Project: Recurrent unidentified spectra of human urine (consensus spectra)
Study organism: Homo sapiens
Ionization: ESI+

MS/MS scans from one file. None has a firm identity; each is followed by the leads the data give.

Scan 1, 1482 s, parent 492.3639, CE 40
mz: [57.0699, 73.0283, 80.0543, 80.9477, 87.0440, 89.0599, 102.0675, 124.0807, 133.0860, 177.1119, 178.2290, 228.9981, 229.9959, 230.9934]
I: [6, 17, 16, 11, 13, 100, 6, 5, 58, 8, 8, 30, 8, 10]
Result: By mass alone: 133.0860 C6H13O3+, 89.0599 C4H9O2+, 87.0440 C4H7O2+, 73.0283 C3H5O2+, 57.0699 C4H9+. Commonly read as 133.0860 (polyethylene glycol unit), 89.0599 (polyethylene glycol unit), though other structures fit. No formula scored well. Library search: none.

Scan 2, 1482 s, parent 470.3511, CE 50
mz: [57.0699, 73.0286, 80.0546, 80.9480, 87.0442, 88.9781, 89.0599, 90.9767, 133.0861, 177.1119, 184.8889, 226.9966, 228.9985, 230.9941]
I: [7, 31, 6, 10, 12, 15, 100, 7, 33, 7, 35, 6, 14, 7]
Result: By mass alone: 133.0861 C6H13O3+, 89.0599 C4H9O2+, 87.0442 C4H7O2+, 73.0286 C3H5O2+, 57.0699 C4H9+. Commonly read as 133.0861 (polyethylene glycol unit), 89.0599 (polyethylene glycol unit), though other structures fit. No formula scored well. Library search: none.

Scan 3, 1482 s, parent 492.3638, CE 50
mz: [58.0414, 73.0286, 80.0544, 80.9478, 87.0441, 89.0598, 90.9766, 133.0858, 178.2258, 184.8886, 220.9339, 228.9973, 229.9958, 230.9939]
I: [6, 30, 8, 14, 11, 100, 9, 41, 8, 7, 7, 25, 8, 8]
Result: By mass alone: 133.0858 C6H13O3+, 89.0598 C4H9O2+, 87.0441 C4H7O2+, 73.0286 C3H5O2+. Commonly read as 133.0858 (polyethylene glycol unit), 89.0598 (polyethylene glycol unit), though other structures fit. No formula scored well. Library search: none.

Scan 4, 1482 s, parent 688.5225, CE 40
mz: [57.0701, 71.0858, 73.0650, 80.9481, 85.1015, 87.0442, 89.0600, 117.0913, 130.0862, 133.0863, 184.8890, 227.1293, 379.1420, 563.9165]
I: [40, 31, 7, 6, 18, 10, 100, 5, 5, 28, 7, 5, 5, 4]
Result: Tentatively CCCCCCCCCCCCOCCOCCOCCOCCOCCOCCOCCOCCOCCOCCOCCO or a related isomer (C34H70O12, [M+NH4]+). Class: Organooxygen compounds. (p = 0.55).
Peak formulas, by exact mass: 133.0863 C6H13O3+; 117.0913 C6H13O2+; 89.0600 C4H9O2+; 87.0442 C4H7O2+; 85.1015 C6H13+; 73.0650 C4H9O+; 71.0858 C5H11+; 57.0701 C4H9+
Structure candidates for C34H70O12 [M+NH4]+, most likely first: CCCCCCCCCCCCOCCOCCOCCOCCOCCOCCOCCOCCOCCOCCOCCO, p=0.55; none of these, p=0.45

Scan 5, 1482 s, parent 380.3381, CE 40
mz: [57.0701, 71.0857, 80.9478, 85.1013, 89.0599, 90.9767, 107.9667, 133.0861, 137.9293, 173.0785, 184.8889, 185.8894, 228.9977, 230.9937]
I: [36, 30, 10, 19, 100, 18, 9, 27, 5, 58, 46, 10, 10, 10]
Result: Tentatively 3,6,9,12-Tetraoxatetracosan-1-ol, CCCCCCCCCCCCOCCOCCOCCOCCO or a related isomer (C20H42O5, [M+NH4]+). Class: Organooxygen compounds. A better scan would help confirm this. (p = 0.63).
Peak formulas, by exact mass: 85.1013 C6H13+; 71.0857 C5H11+; 57.0701 C4H9+
Structure candidates for C20H42O5 [M+NH4]+, most likely first: 3,6,9,12-Tetraoxatetracosan-1-ol, CCCCCCCCCCCCOCCOCCOCCOCCO, p=0.63; none of these, p=0.37

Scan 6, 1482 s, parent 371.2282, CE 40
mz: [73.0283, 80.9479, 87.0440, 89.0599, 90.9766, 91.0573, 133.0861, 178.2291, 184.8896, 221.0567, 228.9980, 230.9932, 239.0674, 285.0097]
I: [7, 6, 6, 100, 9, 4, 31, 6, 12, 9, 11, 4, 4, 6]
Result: Tentatively Octaethylene glycol, OCCOCCOCCOCCOCCOCCOCCOCCO (C16H34O9, [M+H]+). (p = 0.67).
Peak formulas, by exact mass: 133.0861 C6H13O3+; 89.0599 C4H9O2+; 87.0440 C4H7O2+; 73.0283 C3H5O2+
Structure candidates for C16H34O9 [M+H]+, most likely first: Octaethylene glycol, OCCOCCOCCOCCOCCOCCOCCOCCO, p=0.67; none of these, p=0.33

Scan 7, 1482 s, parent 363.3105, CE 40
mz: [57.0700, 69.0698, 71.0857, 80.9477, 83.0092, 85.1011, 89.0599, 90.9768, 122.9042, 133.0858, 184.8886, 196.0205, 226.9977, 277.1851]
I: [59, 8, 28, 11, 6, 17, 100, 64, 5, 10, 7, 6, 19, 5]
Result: Best ion formula, uncertain: C20H43O5+. Another ion of the same compound would help confirm this. (p = 0.77).
Peak formulas, by exact mass: 85.1011 C6H13+; 71.0857 C5H11+; 69.0698 C5H9+; 57.0700 C4H9+

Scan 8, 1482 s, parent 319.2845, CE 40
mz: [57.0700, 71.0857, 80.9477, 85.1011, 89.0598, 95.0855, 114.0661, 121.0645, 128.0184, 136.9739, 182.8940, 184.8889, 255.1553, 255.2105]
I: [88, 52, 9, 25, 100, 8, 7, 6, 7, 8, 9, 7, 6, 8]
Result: [M+H]+ of C18H38O4; probably Triethylene Glycol Monododecyl Ether, CCCCCCCCCCCCOCCOCCOCCO or a near isomer. Class: Organooxygen compounds. (p = 0.72).
Peak formulas, by exact mass: 95.0855 C7H11+; 85.1011 C6H13+; 71.0857 C5H11+; 57.0700 C4H9+
Structure candidates for C18H38O4 [M+H]+, most likely first: Triethylene Glycol Monododecyl Ether, CCCCCCCCCCCCOCCOCCOCCO, p=0.72; none of these, p=0.28

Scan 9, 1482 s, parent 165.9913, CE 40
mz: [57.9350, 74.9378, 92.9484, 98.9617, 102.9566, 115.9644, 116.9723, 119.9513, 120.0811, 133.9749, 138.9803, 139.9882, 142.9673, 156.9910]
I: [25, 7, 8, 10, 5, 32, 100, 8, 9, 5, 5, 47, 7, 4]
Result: Reads as inorganic or metal-containing ion. (p = 0.80)

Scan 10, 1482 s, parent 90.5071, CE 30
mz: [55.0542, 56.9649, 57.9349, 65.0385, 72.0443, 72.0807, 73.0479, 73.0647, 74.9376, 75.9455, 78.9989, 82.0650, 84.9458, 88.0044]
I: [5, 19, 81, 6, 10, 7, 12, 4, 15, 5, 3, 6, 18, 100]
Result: No formula scored well. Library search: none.

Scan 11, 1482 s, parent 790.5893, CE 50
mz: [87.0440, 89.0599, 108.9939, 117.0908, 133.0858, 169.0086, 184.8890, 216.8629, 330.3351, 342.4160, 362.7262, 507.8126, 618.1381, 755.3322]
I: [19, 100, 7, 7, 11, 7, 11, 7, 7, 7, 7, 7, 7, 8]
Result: Best ion formula, uncertain: C39H84NO14+. This spectrum alone may not be enough to confirm it. (p = 0.74).
Peak formulas, by exact mass: 133.0858 C6H13O3+; 117.0908 C6H13O2+; 89.0599 C4H9O2+; 87.0440 C4H7O2+
Structure candidates for C39H80O14 [M+NH4]+, most likely first: CCCCCCCCCCCCCOCCOCCOCCOCCOCCOCCOCCOCCOCCOCCOCCOCCOCCO, p=0.17; CC(C)CCCCCCCCCCOCCOCCOCCOCCOCCOCCOCCOCCOCCOCCOCCOCCOCCO, p=0.03; none of these, p=0.80

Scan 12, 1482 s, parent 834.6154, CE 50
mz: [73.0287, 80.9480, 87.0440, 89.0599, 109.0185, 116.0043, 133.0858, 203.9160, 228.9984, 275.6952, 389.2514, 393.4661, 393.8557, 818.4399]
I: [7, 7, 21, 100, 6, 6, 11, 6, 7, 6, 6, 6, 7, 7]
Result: Tentatively CCCCCCCCCCCCCOCCOCCOCCOCCOCCOCCOCCOCCOCCOCCOCCOCCOCCOCCO or a related isomer (C41H84O15, [M+NH4]+). A better scan would help confirm this. (p = 0.62).
Peak formulas, by exact mass: 228.9984 C8H5O8+; 133.0858 C6H13O3+; 89.0599 C4H9O2+; 87.0440 C4H7O2+; 73.0287 C3H5O2+
Structure candidates for C41H84O15 [M+NH4]+, most likely first: CCCCCCCCCCCCCOCCOCCOCCOCCOCCOCCOCCOCCOCCOCCOCCOCCOCCOCCO, p=0.62; none of these, p=0.38

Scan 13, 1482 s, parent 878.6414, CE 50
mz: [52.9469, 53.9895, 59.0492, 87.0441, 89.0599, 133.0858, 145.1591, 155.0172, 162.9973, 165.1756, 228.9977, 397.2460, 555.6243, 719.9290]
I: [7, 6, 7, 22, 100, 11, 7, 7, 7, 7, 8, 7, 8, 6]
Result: By mass alone: 145.1591 C9H21O+, 133.0858 C6H13O3+, 89.0599 C4H9O2+, 87.0441 C4H7O2+, 59.0492 C3H7O+. Commonly read as 89.0599 (polyethylene glycol unit), though other structures fit. No formula scored well. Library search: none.

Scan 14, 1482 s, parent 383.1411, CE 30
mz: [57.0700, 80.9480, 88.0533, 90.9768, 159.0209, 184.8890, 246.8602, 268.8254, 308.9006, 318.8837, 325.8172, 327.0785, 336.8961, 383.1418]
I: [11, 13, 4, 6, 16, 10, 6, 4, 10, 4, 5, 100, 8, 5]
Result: Precursor loses C4H8 to 327.0785. By mass alone: 57.0700 C4H9+. No formula scored well. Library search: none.

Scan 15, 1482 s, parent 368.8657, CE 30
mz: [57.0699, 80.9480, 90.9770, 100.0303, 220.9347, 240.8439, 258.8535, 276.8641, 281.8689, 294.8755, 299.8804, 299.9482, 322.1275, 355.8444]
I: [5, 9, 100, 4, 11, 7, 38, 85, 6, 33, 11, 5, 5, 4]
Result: Reads as inorganic or metal-containing ion. (p = 0.80)

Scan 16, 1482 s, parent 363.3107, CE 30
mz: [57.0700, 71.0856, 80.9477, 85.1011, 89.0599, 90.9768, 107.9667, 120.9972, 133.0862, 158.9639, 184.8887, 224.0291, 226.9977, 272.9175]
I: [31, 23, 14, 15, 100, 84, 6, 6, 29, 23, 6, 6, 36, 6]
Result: Best ion formula, uncertain: C20H43O5+. Another ion of the same compound would help confirm this. (p = 0.78).
Peak formulas, by exact mass: 85.1011 C6H13+; 71.0856 C5H11+; 57.0700 C4H9+

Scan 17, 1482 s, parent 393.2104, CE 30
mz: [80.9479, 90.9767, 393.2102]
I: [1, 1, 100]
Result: Ion formula C16H34NaO9+; adduct and structure open. Another ion of the same compound would help confirm this.

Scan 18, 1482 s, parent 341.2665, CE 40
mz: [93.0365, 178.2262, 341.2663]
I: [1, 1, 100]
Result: Ion formula C18H38NaO4+; adduct and structure open. Another ion of the same compound would help confirm this.

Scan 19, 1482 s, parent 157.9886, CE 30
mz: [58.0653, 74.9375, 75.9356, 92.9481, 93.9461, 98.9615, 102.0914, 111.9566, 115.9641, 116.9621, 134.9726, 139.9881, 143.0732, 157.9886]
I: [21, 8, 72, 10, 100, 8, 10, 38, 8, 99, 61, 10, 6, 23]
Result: Reads as inorganic or metal-containing ion. (p = 0.80)

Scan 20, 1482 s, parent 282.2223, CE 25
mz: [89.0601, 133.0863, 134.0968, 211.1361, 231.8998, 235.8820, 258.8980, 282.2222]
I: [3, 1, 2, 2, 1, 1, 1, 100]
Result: By mass alone: 134.0968 C9H12N+. No formula scored well. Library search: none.

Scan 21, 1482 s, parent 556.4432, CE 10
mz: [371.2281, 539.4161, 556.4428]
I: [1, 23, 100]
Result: Tentatively Octaethylene glycol monododecyl ether, CCCCCCCCCCCCOCCOCCOCCOCCOCCOCCOCCOCCO or a related isomer (C28H58O9, [M+NH4]+). Class: Organooxygen compounds. A better scan would help confirm this. (p = 0.70).
Peak formulas, by exact mass: 556.4428 precursor; 539.4161 C28H59O9+; 371.2281 C16H35O9+
Structure candidates for C28H58O9 [M+NH4]+, most likely first: Octaethylene glycol monododecyl ether, CCCCCCCCCCCCOCCOCCOCCOCCOCCOCCOCCOCCO, p=0.70; none of these, p=0.30

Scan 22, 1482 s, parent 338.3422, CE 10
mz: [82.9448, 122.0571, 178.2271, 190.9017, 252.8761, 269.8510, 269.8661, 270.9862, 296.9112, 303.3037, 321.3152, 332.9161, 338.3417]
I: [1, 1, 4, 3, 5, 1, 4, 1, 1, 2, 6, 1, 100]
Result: Ion formula C22H44NO+; adduct and structure open.

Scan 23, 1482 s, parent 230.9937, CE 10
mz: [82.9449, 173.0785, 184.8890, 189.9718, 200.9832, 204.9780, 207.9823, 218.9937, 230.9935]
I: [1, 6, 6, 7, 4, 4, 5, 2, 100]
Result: Reads as inorganic or metal-containing ion. (p = 0.80)

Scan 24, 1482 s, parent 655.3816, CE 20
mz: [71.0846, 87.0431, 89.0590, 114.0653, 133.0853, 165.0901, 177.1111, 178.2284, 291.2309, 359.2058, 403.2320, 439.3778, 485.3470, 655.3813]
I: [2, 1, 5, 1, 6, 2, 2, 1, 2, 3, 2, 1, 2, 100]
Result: Best ion formula, uncertain: C36H56NaO9+. A better scan would help confirm this. (p = 0.85).
Peak formulas, by exact mass: 655.3813 precursor; 403.2320 C18H36NaO8+; 291.2309 C17H32NaO2+

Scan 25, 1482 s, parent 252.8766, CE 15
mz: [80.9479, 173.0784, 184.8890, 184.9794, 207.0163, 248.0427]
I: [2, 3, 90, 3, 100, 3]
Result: Reads as inorganic or metal-containing ion. A better scan would help confirm this. (p = 0.78)

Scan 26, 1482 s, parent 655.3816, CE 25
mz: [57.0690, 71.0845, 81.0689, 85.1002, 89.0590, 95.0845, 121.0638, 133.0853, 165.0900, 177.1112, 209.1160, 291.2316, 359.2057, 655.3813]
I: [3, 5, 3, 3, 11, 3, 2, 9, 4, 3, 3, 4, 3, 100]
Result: Best ion formula, uncertain: C36H56NaO9+. (p = 0.70).
Peak formulas, by exact mass: 655.3813 precursor; 359.2057 C16H32NaO7+; 291.2316 C19H31O2+; 209.1160 C10H18NaO3+; 57.0690 C4H9+

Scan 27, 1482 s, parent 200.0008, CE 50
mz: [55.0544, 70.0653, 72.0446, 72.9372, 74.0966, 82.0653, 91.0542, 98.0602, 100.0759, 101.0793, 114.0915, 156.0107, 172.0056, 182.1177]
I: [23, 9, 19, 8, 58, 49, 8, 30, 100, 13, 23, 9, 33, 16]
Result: Precursor loses CO to 172.0056. No formula scored well. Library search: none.

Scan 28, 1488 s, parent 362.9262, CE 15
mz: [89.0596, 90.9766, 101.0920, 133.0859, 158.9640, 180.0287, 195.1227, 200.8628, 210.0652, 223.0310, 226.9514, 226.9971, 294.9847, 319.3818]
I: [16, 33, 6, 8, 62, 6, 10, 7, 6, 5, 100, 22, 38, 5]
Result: Reads as inorganic or metal-containing ion. (p = 0.80)

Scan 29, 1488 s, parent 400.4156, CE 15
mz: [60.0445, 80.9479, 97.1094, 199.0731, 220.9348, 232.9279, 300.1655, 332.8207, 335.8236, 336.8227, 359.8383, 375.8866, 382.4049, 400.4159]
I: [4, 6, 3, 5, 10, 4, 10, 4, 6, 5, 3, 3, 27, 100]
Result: C25H54NO2+; most likely C25H53NO2 as [M+H]+. No structure assigned.
